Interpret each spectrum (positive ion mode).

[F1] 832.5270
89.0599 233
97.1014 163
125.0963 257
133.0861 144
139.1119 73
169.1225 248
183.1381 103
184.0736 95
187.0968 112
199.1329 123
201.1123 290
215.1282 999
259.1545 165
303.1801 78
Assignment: Small ions: 169.1225 C10H17O2+, 139.1119 C9H15O+, 125.0963 C8H13O+, 97.1014 C7H13+, 89.0599 C4H9O2+. No formula scored well. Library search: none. Elutes at 524 s.

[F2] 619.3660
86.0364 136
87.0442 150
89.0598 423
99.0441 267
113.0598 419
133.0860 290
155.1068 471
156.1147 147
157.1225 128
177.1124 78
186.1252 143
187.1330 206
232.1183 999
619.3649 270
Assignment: Small ions: 157.1225 C9H17O2+, 155.1068 C9H15O2+, 113.0598 C6H9O2+, 99.0441 C5H7O2+, 89.0598 C4H9O2+, 87.0442 C4H7O2+. Formula candidates: C26H55N2O14+ (100% of fragment height). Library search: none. Elutes at 524 s.

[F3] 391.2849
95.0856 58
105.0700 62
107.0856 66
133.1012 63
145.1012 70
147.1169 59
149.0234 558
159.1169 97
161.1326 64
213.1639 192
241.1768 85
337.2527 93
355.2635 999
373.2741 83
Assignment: Likely 12-Ketolithocholic acid, CC(CCC(=O)O)C1CCC2C3CCC4CC(O)CCC4(C)C3CC(=O)C12C or a close isomer (C24H38O4, [M+H]+). Likely class: Steroids and steroid derivatives. Elutes at 524 s.
Candidates for C24H38O4 [M+H]+, with the chance of each: 12-Ketolithocholic acid, CC(CCC(=O)O)C1CCC2C3CCC4CC(O)CCC4(C)C3CC(=O)C12C: 0.14; 3beta-Hydroxy-11-oxo-5beta-cholan-24-oic Acid, CC(CCC(=O)O)C1CCC2C3CCC4CC(O)CCC4(C)C3C(=O)CC12C: 0.12; 3alpha,7beta-Dihydroxy-5beta-chol-22-en-24-oic Acid, CC(C=CC(=O)O)C1CCC2C3C(O)CC4CC(O)CCC4(C)C3CCC12C: 0.06; 7beta-Hydroxy-12-oxo-5beta-cholan-24-oic Acid, CC(CCC(=O)O)C1CCC2C3C(O)CC4CCCCC4(C)C3CC(=O)C12C: 0.05; other: 0.63
Peak formulas, by exact mass: 95.0856 C7H11+; 105.0700 C8H9+; 107.0856 C8H11+; 145.1012 C11H13+; 147.1169 C11H15+; 149.0234 C8H5O3+; 159.1169 C12H15+; 161.1326 C12H17+; 213.1639 C16H21+; 337.2527 C24H33O+; 355.2635 C24H35O2+; 373.2741 C24H37O3+

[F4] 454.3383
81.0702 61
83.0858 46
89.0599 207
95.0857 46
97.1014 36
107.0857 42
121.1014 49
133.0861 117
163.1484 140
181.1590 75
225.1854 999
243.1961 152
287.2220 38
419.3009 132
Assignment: Tentative composition C22H48NO8+. The call may need more than this one scan. Elutes at 525 s.
Peak formulas, by exact mass: 81.0702 C6H9+; 83.0858 C6H11+; 89.0599 C4H9O2+; 95.0857 C7H11+; 107.0857 C8H11+; 121.1014 C9H13+; 163.1484 C12H19+; 181.1590 C12H21O+; 225.1854 C14H25O2+; 243.1961 C14H27O3+; 419.3009 C22H43O7+

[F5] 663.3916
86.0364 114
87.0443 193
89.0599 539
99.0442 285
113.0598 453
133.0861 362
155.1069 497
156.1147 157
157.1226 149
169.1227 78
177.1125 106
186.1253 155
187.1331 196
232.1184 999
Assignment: Small ions: 169.1227 C10H17O2+, 157.1226 C9H17O2+, 155.1069 C9H15O2+, 113.0598 C6H9O2+, 99.0442 C5H7O2+, 89.0599 C4H9O2+, 87.0443 C4H7O2+. Formula candidates: C28H59N2O15+ (100% of fragment height). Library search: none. Elutes at 526 s.

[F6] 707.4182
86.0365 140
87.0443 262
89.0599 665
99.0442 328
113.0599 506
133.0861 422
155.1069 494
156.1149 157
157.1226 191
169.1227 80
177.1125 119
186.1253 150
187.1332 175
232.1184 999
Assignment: Small ions: 169.1227 C10H17O2+, 157.1226 C9H17O2+, 155.1069 C9H15O2+, 113.0599 C6H9O2+, 99.0442 C5H7O2+, 89.0599 C4H9O2+, 87.0443 C4H7O2+. Formula candidates: C30H63N2O16+ (100% of fragment height). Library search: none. Elutes at 528 s.

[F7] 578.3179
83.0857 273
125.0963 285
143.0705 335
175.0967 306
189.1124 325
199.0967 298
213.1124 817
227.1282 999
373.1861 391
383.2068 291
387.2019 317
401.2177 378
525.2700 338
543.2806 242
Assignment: Tentative composition C27H48NO12+. Elutes at 529 s.
Peak formulas, by exact mass: 83.0857 C6H11+; 125.0963 C8H13O+; 143.0705 C7H11O3+; 175.0967 C8H15O4+; 189.1124 C9H17O4+; 199.0967 C10H15O4+; 213.1124 C11H17O4+; 227.1282 C12H19O4+; 373.1861 C18H29O8+; 383.2068 C20H31O7+; 387.2019 C19H31O8+; 401.2177 C20H33O8+; 525.2700 C27H41O10+; 543.2806 C27H43O11+

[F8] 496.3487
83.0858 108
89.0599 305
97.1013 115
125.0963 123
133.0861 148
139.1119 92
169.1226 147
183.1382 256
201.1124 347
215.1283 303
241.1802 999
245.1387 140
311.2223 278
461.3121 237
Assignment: Tentative composition C24H50NO9+. Elutes at 536 s.
Peak formulas, by exact mass: 83.0858 C6H11+; 89.0599 C4H9O2+; 97.1013 C7H13+; 125.0963 C8H13O+; 139.1119 C9H15O+; 169.1226 C10H17O2+; 183.1382 C11H19O2+; 201.1124 C10H17O4+; 215.1283 C11H19O4+; 241.1802 C14H25O3+; 245.1387 C12H21O5+; 461.3121 C24H45O8+

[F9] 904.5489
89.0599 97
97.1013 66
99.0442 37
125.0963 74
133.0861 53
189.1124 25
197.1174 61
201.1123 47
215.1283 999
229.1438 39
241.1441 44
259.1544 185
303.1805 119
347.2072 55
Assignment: Tentative composition C42H82NO19+. Elutes at 536 s.
Candidates for C42H78O19 [M+NH4]+, with the chance of each: O=C(O)CCCCCCCC(=O)OCCOCCOCCOCCOCCOCCOCCOCCOCCOCCOCCOCCOC(=O)CCCCCCCC(=O)O (in silico): 0.13; other: 0.87
Peak formulas, by exact mass: 89.0599 C4H9O2+; 97.1013 C7H13+; 125.0963 C8H13O+; 197.1174 C11H17O3+; 201.1123 C10H17O4+; 215.1283 C11H19O4+; 241.1441 C13H21O4+; 259.1544 C13H23O5+; 303.1805 C15H27O6+; 347.2072 C17H31O7+

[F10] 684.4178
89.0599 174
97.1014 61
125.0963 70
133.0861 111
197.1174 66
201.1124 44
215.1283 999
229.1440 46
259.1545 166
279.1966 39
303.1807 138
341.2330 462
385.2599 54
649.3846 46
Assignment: Formula candidates: C32H62NO14+ (91% of fragment height). Top candidate: [M+NH4]+ of C32H58O14. If C32H62NO14+: assigned ions: 385.2599 C21H37O6+, 341.2330 C19H33O5+, 303.1807 C15H27O6+, 259.1545 C13H23O5+, 229.1440 C12H21O4+, 215.1283 C11H19O4+, 201.1124 C10H17O4+, 197.1174 C11H17O3+, 125.0963 C8H13O+, 97.1014 C7H13+, 89.0599 C4H9O2+. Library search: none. Elutes at 537 s.

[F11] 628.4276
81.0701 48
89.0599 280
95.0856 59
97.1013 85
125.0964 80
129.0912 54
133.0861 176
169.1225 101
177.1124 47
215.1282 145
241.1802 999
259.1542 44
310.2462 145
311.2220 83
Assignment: Likely formula C30H58O12 ([M+NH4]+, ion C30H62NO12+). Elutes at 539 s.
Peak formulas, by exact mass: 81.0701 C6H9+; 89.0599 C4H9O2+; 95.0856 C7H11+; 97.1013 C7H13+; 125.0964 C8H13O+; 129.0912 C7H13O2+; 169.1225 C10H17O2+; 215.1282 C11H19O4+; 241.1802 C14H25O3+; 259.1542 C13H23O5+; 311.2220 C18H31O4+

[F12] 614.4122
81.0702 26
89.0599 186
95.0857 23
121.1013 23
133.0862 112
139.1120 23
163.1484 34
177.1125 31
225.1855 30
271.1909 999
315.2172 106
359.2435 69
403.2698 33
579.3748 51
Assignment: Small ions: 89.0599 C4H9O2+. No formula scored well. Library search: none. Elutes at 541 s.

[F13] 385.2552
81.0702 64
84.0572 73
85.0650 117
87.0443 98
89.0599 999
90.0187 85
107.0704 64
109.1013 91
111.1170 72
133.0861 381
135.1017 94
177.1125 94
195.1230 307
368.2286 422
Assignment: Losses from the precursor: NH3 to 368.2286. Small ions: 135.1017 C6H15O3+, 111.1170 C8H15+, 109.1013 C8H13+, 107.0704 C4H11O3+, 89.0599 C4H9O2+, 87.0443 C4H7O2+, 85.0650 C5H9O+, 81.0702 C6H9+. Formula candidates: C16H37N2O8+ (96% of fragment height). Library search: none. Elutes at 541 s.

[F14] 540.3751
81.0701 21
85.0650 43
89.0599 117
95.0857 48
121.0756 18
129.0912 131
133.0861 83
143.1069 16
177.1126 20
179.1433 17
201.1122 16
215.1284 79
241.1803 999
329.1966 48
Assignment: Likely formula C26H50O10 ([M+NH4]+, ion C26H54NO10+). Elutes at 542 s.
Peak formulas, by exact mass: 85.0650 C5H9O+; 89.0599 C4H9O2+; 95.0857 C7H11+; 129.0912 C7H13O2+; 215.1284 C11H19O4+; 241.1803 C14H25O3+

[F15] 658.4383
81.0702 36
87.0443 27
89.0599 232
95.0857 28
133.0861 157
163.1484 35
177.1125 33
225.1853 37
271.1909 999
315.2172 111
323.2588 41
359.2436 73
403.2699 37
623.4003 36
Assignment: Tentative composition C31H64NO13+. The call may need more than this one scan. Elutes at 542 s.
Peak formulas, by exact mass: 89.0599 C4H9O2+; 271.1909 C15H27O4+; 315.2172 C17H31O5+; 323.2588 C20H35O3+; 359.2436 C19H35O6+

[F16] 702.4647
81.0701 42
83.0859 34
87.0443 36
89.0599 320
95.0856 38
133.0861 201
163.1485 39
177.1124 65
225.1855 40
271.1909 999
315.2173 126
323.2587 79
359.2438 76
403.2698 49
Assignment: Formula candidates: C33H68NO14+ (96% of fragment height). Top candidate: [M+NH4]+ of C33H64O14. If C33H68NO14+: main product ions: 359.2438 C19H35O6+, 323.2587 C20H35O3+, 315.2173 C17H31O5+, 271.1909 C15H27O4+, 225.1855 C14H25O2+, 89.0599 C4H9O2+, 81.0701 C6H9+. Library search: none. Elutes at 543 s.

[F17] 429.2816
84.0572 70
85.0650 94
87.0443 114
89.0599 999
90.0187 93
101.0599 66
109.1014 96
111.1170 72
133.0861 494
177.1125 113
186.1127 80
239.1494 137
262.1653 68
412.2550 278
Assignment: Likely formula C21H42O7 ([M+Na]+, ion C21H42NaO7+). This ion alone may not settle the call. Elutes at 543 s.
Peak formulas, by exact mass: 85.0650 C5H9O+; 87.0443 C4H7O2+; 89.0599 C4H9O2+; 101.0599 C5H9O2+; 109.1014 C8H13+; 111.1170 C8H15+; 239.1494 C10H23O6+

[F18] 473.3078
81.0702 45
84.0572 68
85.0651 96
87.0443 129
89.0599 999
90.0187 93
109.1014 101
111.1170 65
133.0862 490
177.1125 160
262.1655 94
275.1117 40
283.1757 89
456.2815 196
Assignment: Losses from the precursor: NH3 to 456.2815. Small ions: 111.1170 C8H15+, 109.1014 C8H13+, 89.0599 C4H9O2+, 87.0443 C4H7O2+, 85.0651 C5H9O+. No formula scored well. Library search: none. Elutes at 545 s.

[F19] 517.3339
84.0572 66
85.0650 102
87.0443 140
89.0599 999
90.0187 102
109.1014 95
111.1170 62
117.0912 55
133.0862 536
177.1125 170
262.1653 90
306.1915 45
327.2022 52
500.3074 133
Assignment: Tentative composition C22H49N2O11+. Elutes at 547 s.
Peak formulas, by exact mass: 85.0650 C5H9O+; 87.0443 C4H7O2+; 89.0599 C4H9O2+; 90.0187 C2H4NO3+; 109.1014 C8H13+; 111.1170 C8H15+; 117.0912 C6H13O2+; 262.1653 C12H24NO5+; 327.2022 C14H31O8+; 500.3074 C22H46NO11+

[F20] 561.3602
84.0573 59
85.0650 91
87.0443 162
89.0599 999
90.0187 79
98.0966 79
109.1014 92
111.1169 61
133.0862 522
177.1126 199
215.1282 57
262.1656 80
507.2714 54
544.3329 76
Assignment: Small ions: 111.1169 C8H15+, 109.1014 C8H13+, 98.0966 C6H12N+, 89.0599 C4H9O2+, 87.0443 C4H7O2+, 85.0650 C5H9O+. Formula candidates: C24H53N2O12+ (93% of fragment height). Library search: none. Elutes at 549 s.

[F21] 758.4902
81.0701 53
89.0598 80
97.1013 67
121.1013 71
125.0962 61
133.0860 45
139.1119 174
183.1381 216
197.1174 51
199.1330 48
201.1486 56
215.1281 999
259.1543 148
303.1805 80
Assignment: Tentative composition C34H73NNaO15+. This ion alone may not settle the call. Elutes at 549 s.
Peak formulas, by exact mass: 81.0701 C6H9+; 89.0598 C4H9O2+; 97.1013 C7H13+; 121.1013 C9H13+; 125.0962 C8H13O+; 139.1119 C9H15O+; 183.1381 C11H19O2+; 197.1174 C11H17O3+; 199.1330 C11H19O3+; 201.1486 C11H21O3+; 215.1281 C11H19O4+; 259.1543 C13H23O5+; 303.1805 C15H27O6+

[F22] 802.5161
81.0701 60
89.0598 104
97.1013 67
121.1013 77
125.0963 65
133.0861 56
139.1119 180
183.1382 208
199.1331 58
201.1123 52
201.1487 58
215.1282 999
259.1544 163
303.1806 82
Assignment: Small ions: 139.1119 C9H15O+, 125.0963 C8H13O+, 121.1013 C9H13+, 97.1013 C7H13+, 89.0598 C4H9O2+, 81.0701 C6H9+. No formula scored well. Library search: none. Elutes at 549 s.

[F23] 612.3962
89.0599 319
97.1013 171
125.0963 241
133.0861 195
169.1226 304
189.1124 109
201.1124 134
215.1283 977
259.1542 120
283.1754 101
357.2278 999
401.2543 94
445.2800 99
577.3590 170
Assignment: Likely formula C29H54O12 ([M+NH4]+, ion C29H58NO12+). Elutes at 550 s.
Peak formulas, by exact mass: 89.0599 C4H9O2+; 97.1013 C7H13+; 125.0963 C8H13O+; 169.1226 C10H17O2+; 189.1124 C9H17O4+; 201.1124 C10H17O4+; 215.1283 C11H19O4+; 259.1542 C13H23O5+; 283.1754 C12H27O7+; 577.3590 C29H53O11+

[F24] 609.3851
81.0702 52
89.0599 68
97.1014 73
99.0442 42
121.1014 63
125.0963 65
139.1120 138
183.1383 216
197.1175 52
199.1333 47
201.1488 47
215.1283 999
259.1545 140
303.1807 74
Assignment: Tentative composition C30H57O12+. Elutes at 552 s.
Peak formulas, by exact mass: 81.0702 C6H9+; 89.0599 C4H9O2+; 97.1014 C7H13+; 99.0442 C5H7O2+; 121.1014 C9H13+; 125.0963 C8H13O+; 139.1120 C9H15O+; 183.1383 C11H19O2+; 197.1175 C11H17O3+; 199.1333 C11H19O3+; 201.1488 C11H21O3+; 215.1283 C11H19O4+; 259.1545 C13H23O5+; 303.1807 C15H27O6+

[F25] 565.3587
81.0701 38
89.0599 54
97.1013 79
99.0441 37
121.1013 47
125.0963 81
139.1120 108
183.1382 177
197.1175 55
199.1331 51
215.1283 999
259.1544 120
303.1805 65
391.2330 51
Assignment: Tentative composition C28H53O11+. Elutes at 553 s.
Candidates for C28H52O11 [M+H]+, with the chance of each: OC1CCC2OCCOCCOCCOCCOC3CCCCC3OCCOCCOCCOCCOC2C1 (in silico): 0.11; other: 0.89
Peak formulas, by exact mass: 89.0599 C4H9O2+; 97.1013 C7H13+; 121.1013 C9H13+; 125.0963 C8H13O+; 139.1120 C9H15O+; 183.1382 C11H19O2+; 197.1175 C11H17O3+; 199.1331 C11H19O3+; 215.1283 C11H19O4+; 259.1544 C13H23O5+; 303.1805 C15H27O6+; 391.2330 C19H35O8+

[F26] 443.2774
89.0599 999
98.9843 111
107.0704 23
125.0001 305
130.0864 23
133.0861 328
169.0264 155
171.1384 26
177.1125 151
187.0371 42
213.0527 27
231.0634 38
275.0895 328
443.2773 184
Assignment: Tentatively CCCCCCCCCCCCOCCOCCOCCOCCOP(=O)(O)O or a related isomer (C20H43O8P, [M+H]+). Likely class: Organic phosphoric acids and derivatives. Elutes at 555 s.
Candidates for C20H43O8P [M+H]+, with the chance of each: CCCCCCCCCCCCOCCOCCOCCOCCOP(=O)(O)O: 0.62; other: 0.38
Peak formulas, by exact mass: 89.0599 C4H9O2+; 98.9843 H4O4P+; 125.0001 C2H6O4P+; 169.0264 C4H10O5P+; 187.0371 C4H12O6P+; 275.0895 C8H20O8P+; 443.2773 C20H44O8P+ precursor

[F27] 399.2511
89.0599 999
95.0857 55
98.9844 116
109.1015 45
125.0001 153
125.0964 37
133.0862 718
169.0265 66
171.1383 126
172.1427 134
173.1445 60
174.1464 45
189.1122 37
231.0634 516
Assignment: Tentatively 2-[2-(2-dodecoxyethoxy)ethoxy]ethyl dihydrogen phosphate, CCCCCCCCCCCCOCCOCCOCCOP(=O)(O)O or a related isomer (C18H39O7P, [M+H]+). Likely class: Organic phosphoric acids and derivatives. Elutes at 556 s.
Candidates for C18H39O7P [M+H]+, with the chance of each: 2-[2-(2-dodecoxyethoxy)ethoxy]ethyl dihydrogen phosphate, CCCCCCCCCCCCOCCOCCOCCOP(=O)(O)O: 0.52; other: 0.48
Peak formulas, by exact mass: 89.0599 C4H9O2+; 95.0857 C7H11+; 98.9844 H4O4P+; 109.1015 C8H13+; 125.0001 C2H6O4P+; 169.0265 C4H10O5P+; 171.1383 C10H19O2+; 231.0634 C6H16O7P+

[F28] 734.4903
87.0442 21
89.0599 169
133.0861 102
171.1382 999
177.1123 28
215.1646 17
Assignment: [M+NH4]+ of C34H68O15, probably CCCCCCCC(=O)OCCOCCOCCOCCOCCOCCOCCOCCOCCOCCOCCOCCOCCO. Elutes at 557 s.
Candidates for C34H68O15 [M+NH4]+, with the chance of each: CCCCCCCC(=O)OCCOCCOCCOCCOCCOCCOCCOCCOCCOCCOCCOCCOCCO: 0.73; CCCCC(CC)C(=O)OCCOCCOCCOCCOCCOCCOCCOCCOCCOCCOCCOCCOCCO: 0.04; other: 0.23
Peak formulas, by exact mass: 89.0599 C4H9O2+; 171.1382 C10H19O2+

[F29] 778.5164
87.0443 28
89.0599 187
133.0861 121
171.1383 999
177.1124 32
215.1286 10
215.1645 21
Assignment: [M+NH4]+ of C36H72O16, probably CCCCCCCC(=O)OCCOCCOCCOCCOCCOCCOCCOCCOCCOCCOCCOCCOCCOCCO. Likely class: Fatty Acyls. Elutes at 558 s.
Candidates for C36H72O16 [M+NH4]+, with the chance of each: CCCCCCCC(=O)OCCOCCOCCOCCOCCOCCOCCOCCOCCOCCOCCOCCOCCOCCO: 0.71; CCCCC(CC)C(=O)OCCOCCOCCOCCOCCOCCOCCOCCOCCOCCOCCOCCOCCOCCO: 0.04; other: 0.25
Peak formulas, by exact mass: 89.0599 C4H9O2+; 171.1383 C10H19O2+

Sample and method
Source given for the study: environmental samples
MS platform: Q Exactive
Study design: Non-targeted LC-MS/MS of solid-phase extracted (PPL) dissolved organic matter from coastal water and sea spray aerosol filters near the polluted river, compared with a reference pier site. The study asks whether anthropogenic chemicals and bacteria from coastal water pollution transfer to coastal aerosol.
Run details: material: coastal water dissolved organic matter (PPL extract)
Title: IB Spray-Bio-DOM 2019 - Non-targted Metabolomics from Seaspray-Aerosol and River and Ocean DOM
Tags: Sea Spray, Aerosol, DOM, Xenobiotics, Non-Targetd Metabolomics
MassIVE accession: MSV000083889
